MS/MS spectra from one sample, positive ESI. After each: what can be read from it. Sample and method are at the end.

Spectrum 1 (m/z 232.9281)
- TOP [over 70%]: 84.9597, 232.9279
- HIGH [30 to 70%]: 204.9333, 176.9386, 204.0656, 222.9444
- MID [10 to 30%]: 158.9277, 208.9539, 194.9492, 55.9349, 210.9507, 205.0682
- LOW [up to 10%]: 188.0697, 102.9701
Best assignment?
Reads as inorganic or metal-containing ion. Eluted at 1.3 min.

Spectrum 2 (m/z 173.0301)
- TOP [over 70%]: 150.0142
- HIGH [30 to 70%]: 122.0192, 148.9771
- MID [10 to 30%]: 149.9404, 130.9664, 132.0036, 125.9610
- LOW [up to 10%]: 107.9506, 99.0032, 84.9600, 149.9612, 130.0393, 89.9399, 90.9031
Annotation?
Reads as inorganic or metal-containing ion. Eluted at 1.4 min.

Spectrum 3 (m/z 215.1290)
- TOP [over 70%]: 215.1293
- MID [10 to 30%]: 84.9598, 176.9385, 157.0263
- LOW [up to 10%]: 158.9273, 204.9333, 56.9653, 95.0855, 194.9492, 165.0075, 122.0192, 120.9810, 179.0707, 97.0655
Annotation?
Small ions: 95.0855 C7H11+. Eluted at 1.2 min.

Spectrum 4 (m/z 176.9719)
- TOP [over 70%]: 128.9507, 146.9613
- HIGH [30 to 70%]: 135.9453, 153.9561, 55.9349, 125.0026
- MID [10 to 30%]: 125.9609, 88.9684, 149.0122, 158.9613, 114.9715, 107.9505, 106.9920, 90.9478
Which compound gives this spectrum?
Reads as inorganic or metal-containing ion. Eluted at 1.1 min.

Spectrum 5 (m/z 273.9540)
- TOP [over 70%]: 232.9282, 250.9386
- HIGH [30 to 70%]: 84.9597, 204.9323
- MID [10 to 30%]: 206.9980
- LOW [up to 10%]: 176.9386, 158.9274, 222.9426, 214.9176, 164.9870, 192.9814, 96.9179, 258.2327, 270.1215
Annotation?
Reads as inorganic or metal-containing ion. Eluted at 1.3 min.

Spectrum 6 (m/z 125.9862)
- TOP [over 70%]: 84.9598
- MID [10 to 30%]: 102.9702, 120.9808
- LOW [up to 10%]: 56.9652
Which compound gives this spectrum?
Probably not a sample metabolite as such: calcium adduct ion, CaC3H4NO2+. Eluted at 1.3 min.

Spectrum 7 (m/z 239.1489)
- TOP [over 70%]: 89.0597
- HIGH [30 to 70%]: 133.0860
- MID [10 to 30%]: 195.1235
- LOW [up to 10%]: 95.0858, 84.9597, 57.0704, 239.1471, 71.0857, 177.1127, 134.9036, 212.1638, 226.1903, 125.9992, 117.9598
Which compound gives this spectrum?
[M+H]+ of C10H22O6, probably pentaethylene glycol, OCCOCCOCCOCCOCCO. Class: Organooxygen compounds. Eluted at 1.3 min.
Peaks:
57.0704 = C4H9+
71.0857 = C5H11+
89.0597 = C4H9O2+ from *CCOCCO
95.0858 = C7H11+
133.0860 = C6H13O3+ from *CCOCCOCCO
177.1127 = C8H17O4+ from *CCOCCOCCOCCO
195.1235 = C8H19O5+ (C2H4O lost)
239.1471 = C10H23O6+ (precursor)
Ranked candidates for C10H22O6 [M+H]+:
73% pentaethylene glycol, OCCOCCOCCOCCOCCO
27% not listed

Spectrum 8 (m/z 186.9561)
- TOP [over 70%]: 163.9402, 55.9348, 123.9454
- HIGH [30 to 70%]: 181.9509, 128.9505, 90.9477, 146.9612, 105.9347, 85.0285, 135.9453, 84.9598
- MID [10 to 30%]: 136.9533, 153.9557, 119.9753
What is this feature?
Reads as inorganic or metal-containing ion. Eluted at 1.2 min.

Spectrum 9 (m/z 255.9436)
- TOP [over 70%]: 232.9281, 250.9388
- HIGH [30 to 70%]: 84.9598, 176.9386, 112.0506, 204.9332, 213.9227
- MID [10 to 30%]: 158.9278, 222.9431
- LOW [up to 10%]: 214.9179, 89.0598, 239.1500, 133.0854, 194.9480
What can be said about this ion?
Reads as inorganic or metal-containing ion. Eluted at 1.3 min.

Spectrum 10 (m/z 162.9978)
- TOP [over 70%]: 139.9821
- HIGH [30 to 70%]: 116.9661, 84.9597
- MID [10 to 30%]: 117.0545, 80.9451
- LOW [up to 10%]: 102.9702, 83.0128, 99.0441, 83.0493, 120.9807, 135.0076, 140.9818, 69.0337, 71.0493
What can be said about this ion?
Reads as inorganic or metal-containing ion. This scan alone may not settle the call. Eluted at 1.2 min.

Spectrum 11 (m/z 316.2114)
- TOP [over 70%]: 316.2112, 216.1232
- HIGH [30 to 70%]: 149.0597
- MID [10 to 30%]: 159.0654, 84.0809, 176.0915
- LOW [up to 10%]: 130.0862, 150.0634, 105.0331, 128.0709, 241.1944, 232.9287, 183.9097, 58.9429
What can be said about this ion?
[M+H]+ of C16H29NO5; a weak lead is COC(=O)CCC(=O)OCCN1C(C)(C)CC(O)CC1(C)C or something close to it. Eluted at 1.2 min.
Peaks:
84.0809 = C5H10N+
105.0331 = C7H5O+
128.0709 = C6H10NO2+
130.0862 = C6H12NO2+
149.0597 = C9H9O2+
159.0654 = C7H11O4+
176.0915 = C7H14NO4+
216.1232 = C10H18NO4+
316.2112 = C16H30NO5+ (precursor)
Ranked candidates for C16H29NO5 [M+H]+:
41% COC(=O)CCC(=O)OCCN1C(C)(C)CC(O)CC1(C)C
7% C=C(CC(=O)OC)OOCCN1C(C)(C)CC(O)CC1(C)C
5% COC(=O)CCC(=O)OCCN1C(C)(C)CCC(O)C1(C)C
47% not listed

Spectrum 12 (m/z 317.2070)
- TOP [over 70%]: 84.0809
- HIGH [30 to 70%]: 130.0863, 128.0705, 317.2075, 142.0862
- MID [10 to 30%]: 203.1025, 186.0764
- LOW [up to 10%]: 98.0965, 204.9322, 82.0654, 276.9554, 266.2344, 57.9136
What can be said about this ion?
C15H29N2O5+; most likely C15H28N2O5 as [M+H]+. No structure assigned. Eluted at 1.2 min.
Peaks:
82.0654 = C5H8N+
84.0809 = C5H10N+
98.0965 = C6H12N+
128.0705 = C6H10NO2+
130.0863 = C6H12NO2+
142.0862 = C7H12NO2+
186.0764 = C8H12NO4+
203.1025 = C8H15N2O4+
317.2075 = C15H29N2O5+ (precursor)

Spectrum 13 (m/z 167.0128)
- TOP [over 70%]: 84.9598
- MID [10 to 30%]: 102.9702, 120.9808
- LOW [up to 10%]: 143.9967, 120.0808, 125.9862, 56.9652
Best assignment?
Reads as inorganic or metal-containing ion. Eluted at 1.3 min.

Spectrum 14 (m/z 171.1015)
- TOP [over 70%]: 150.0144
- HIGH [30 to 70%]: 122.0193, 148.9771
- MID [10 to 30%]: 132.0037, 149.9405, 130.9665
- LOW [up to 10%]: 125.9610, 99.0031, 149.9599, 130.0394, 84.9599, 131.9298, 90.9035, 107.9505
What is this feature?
Composition C9H15O3+; not identified further. This scan alone may not settle the call. Much of the strong signal is not assigned to this ion. Eluted at 1.4 min.

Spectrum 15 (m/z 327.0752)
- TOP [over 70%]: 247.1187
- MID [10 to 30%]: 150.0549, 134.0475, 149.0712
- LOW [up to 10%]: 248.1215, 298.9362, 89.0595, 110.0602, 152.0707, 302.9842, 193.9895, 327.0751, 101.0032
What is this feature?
Ion formula probably C12H15N4O5S+. Eluted at 1.3 min.
Peaks:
134.0475 = C7H6N2O+•
149.0712 = C8H9N2O+
150.0549 = C8H8NO2+
247.1187 = C12H15N4O2+ (SO3 lost)
327.0751 = C12H15N4O5S+ (precursor)

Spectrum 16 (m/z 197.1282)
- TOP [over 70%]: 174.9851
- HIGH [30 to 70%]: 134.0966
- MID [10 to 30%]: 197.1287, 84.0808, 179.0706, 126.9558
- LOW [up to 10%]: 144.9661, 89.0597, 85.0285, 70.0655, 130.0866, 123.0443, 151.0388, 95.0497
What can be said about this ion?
Ion formula probably C10H17N2O2+. Much of the strong signal is not assigned to this ion. Eluted at 1.4 min.

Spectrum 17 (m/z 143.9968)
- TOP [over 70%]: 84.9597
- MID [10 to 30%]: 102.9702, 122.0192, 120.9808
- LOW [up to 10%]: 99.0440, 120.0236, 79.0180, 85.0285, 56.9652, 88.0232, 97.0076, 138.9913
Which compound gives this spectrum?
Reads as inorganic or metal-containing ion. Eluted at 1.2 min.

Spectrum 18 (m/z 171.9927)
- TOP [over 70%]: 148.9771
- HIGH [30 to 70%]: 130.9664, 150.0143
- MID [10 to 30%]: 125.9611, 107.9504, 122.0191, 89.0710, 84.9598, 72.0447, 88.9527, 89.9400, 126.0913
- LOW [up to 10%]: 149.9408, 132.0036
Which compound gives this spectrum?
Reads as inorganic or metal-containing ion. Eluted at 1.4 min.

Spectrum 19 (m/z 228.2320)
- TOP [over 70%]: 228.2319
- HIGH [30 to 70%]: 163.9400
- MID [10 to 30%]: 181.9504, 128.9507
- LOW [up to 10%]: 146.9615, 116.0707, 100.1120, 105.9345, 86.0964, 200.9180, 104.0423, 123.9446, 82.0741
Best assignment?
Reads as inorganic or metal-containing ion. Eluted at 1.3 min.

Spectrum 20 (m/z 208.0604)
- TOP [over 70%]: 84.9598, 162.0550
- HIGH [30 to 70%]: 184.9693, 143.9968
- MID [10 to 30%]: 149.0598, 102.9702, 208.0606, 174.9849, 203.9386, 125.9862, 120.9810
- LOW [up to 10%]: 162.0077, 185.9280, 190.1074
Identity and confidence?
Probably not a sample metabolite as such: calcium adduct ion, CaC4H14N3O4+. Eluted at 1.4 min.

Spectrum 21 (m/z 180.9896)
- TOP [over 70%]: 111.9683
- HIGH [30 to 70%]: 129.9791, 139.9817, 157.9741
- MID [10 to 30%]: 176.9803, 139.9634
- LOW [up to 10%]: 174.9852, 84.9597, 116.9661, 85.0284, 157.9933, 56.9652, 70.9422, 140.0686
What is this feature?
Reads as inorganic or metal-containing ion. Eluted at 1.3 min.

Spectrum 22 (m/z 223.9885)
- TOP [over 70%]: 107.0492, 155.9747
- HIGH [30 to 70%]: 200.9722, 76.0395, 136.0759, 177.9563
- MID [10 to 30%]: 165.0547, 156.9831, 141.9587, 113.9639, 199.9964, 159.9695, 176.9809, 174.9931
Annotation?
Reads as inorganic or metal-containing ion. Eluted at 1.2 min.

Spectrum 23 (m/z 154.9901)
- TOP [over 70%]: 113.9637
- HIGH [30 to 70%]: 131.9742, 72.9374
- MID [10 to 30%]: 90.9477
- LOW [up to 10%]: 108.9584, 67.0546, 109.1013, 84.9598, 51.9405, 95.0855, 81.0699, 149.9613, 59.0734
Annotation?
Reads as inorganic or metal-containing ion. Eluted at 1.2 min.

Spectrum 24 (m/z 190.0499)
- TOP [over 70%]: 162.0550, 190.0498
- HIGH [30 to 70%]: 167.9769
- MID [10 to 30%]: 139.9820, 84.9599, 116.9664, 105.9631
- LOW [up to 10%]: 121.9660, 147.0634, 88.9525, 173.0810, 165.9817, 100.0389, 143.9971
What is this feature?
[M+H]+ of C10H7NO3, probably Kynurenic acid, O=C(O)c1cc(=O)c2ccccc2[nH]1. Class: Quinolines and derivatives. Eluted at 1.2 min.
Peaks:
162.0550 = C9H8NO2+ (CO lost)
190.0498 = C10H8NO3+ (precursor)
Ranked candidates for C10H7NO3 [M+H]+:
83% Kynurenic acid, O=C(O)c1cc(=O)c2ccccc2[nH]1
17% not listed

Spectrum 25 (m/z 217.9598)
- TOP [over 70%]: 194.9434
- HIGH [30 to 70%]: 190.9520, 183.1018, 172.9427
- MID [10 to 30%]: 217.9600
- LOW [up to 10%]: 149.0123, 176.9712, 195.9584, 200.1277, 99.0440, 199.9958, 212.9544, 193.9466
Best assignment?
Reads as inorganic or metal-containing ion. Eluted at 1.4 min.

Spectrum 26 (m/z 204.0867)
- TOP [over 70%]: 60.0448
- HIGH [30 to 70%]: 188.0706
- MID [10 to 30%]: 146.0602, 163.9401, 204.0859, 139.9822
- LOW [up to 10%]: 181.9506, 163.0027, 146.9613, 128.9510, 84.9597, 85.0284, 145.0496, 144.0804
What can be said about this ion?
[M+H-H2O]+ of C8H15NO6; a weak lead is N-acetylglucosamine, CC(=O)NC1C(O)OC(CO)C(O)C1O or something close to it. This scan alone may not settle the call. Eluted at 1.3 min.
Peaks:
60.0448 = C2H6NO+
85.0284 = C4H5O2+
204.0859 = C8H14NO5+ (precursor)
Ranked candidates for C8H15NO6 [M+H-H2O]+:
38% N-acetylglucosamine, CC(=O)NC1C(O)OC(CO)C(O)C1O
4% N-Acetyl-D-Mannosamine, CC(=O)NC(C=O)C(O)C(O)C(O)CO
3% CC(=O)NC1C(O)C(O)OC(CO)C1O
55% not listed

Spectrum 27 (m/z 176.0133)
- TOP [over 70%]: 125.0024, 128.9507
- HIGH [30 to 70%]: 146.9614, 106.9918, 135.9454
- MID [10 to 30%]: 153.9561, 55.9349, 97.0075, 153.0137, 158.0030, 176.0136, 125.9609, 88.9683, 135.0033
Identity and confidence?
Probably not a sample metabolite as such: iron adduct ion, FeC5H12O3+. This scan alone may not settle the call. Eluted at 1.1 min.

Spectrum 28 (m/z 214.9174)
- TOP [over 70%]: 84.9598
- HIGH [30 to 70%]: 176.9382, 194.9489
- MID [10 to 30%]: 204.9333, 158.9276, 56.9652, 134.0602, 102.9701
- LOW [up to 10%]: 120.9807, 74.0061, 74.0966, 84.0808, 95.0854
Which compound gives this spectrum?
Reads as inorganic or metal-containing ion. Eluted at 1.3 min.

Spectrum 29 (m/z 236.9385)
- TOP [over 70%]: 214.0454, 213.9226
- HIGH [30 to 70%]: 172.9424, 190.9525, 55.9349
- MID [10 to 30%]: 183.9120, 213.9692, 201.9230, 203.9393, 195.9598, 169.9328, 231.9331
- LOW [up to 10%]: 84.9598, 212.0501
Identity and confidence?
Reads as inorganic or metal-containing ion. Eluted at 1.2 min.
